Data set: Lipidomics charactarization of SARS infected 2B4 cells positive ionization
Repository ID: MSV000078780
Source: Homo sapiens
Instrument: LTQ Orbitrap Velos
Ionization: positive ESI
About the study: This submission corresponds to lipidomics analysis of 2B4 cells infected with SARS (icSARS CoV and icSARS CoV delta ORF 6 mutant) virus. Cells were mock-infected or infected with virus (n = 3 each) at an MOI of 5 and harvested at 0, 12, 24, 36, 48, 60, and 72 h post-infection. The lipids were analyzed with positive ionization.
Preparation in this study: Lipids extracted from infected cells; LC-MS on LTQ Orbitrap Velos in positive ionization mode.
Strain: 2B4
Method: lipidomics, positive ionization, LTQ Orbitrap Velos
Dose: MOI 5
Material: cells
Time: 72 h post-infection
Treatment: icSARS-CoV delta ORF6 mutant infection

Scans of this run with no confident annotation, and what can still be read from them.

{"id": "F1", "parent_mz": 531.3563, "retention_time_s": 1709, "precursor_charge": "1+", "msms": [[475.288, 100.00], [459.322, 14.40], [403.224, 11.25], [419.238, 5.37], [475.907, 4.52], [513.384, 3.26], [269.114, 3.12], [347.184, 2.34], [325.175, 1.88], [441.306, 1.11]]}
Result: Ion formula probably C32H52O4P+. A better scan would help confirm this. Much of the strong signal is not assigned to this ion.

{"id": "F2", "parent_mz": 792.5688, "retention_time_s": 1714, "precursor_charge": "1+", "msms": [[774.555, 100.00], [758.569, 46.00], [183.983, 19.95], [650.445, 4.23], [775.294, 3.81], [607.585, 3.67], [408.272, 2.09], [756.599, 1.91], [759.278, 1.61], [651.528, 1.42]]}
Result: Ion formula probably C42H83NO10P+. A better scan would help confirm this.
Peak formulas, by exact mass: 774.555 = C42H81NO9P+ loss of H2O

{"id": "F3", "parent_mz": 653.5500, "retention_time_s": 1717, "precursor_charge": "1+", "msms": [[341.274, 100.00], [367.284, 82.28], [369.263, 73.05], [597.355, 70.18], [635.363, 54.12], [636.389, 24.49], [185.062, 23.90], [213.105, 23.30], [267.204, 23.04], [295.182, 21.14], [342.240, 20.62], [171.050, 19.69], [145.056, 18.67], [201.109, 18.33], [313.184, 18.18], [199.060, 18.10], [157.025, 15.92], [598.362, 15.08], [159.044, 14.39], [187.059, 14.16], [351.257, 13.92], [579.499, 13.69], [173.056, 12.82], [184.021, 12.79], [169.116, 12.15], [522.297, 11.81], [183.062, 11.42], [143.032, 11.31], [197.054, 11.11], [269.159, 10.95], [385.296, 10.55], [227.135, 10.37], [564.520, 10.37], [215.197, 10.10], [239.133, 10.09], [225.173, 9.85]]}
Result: Ion formula probably C43H73O4+. A better scan would help confirm this. Much of the strong signal is not assigned to this ion.

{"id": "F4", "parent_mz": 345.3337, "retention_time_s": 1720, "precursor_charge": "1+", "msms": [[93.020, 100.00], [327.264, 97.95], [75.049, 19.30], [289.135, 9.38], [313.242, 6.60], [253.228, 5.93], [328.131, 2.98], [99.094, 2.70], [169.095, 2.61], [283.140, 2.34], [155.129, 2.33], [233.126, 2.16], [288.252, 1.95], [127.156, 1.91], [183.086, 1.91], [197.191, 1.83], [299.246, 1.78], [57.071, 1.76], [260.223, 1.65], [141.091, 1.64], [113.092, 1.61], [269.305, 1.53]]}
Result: Ion formula probably C21H45O3+. A better scan would help confirm this. Much of the strong signal is not assigned to this ion.

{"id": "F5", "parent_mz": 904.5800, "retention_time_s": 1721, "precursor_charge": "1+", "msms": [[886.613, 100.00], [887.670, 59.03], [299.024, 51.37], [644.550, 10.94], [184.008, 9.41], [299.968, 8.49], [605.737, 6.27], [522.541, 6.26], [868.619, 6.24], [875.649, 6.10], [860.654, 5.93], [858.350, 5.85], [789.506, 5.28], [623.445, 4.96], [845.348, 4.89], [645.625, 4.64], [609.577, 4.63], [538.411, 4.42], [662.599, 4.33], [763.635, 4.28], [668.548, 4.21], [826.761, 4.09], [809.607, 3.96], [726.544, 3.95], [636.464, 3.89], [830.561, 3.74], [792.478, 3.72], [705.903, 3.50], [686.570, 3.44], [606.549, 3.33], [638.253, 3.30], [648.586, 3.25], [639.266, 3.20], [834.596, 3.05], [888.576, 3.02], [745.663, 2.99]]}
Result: Ion formula probably C47H87NO13P+. A better scan would help confirm this. Much of the strong signal is not assigned to this ion.

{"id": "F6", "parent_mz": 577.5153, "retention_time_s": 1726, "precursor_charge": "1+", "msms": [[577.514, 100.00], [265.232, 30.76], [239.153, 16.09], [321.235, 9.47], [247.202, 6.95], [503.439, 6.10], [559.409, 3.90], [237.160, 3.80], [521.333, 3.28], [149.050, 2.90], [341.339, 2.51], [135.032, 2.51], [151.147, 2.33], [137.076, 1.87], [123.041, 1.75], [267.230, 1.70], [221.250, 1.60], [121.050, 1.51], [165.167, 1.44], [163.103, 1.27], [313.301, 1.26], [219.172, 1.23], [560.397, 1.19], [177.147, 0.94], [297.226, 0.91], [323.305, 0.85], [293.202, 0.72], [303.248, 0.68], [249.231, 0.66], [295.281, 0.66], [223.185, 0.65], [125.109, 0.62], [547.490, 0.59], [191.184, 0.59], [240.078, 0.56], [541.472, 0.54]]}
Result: Ion formula C37H69O4+; adduct and structure open. A better scan would help confirm this.

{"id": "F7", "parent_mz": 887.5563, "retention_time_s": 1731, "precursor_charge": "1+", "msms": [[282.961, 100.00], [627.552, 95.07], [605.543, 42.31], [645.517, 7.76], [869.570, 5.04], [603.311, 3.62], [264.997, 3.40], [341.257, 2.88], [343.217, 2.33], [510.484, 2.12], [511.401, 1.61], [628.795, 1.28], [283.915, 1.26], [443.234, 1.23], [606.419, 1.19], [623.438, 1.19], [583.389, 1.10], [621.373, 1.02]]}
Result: Ion formula probably C47H84O13P+. This ion alone may not settle the call.

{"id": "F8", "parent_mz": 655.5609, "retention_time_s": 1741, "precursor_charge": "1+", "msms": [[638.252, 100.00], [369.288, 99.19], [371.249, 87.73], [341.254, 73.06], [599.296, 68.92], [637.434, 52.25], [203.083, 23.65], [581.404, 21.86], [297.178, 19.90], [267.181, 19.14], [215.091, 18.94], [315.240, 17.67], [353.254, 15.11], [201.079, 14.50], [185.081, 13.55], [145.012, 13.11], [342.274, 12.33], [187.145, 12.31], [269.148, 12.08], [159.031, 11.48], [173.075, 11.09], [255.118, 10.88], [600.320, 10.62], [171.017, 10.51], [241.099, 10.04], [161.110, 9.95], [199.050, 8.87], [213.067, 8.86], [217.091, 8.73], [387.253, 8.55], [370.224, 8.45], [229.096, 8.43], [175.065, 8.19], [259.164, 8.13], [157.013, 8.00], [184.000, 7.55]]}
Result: Ion formula C43H75O4+; adduct and structure open. A better scan would help confirm this. Much of the strong signal is not assigned to this ion.
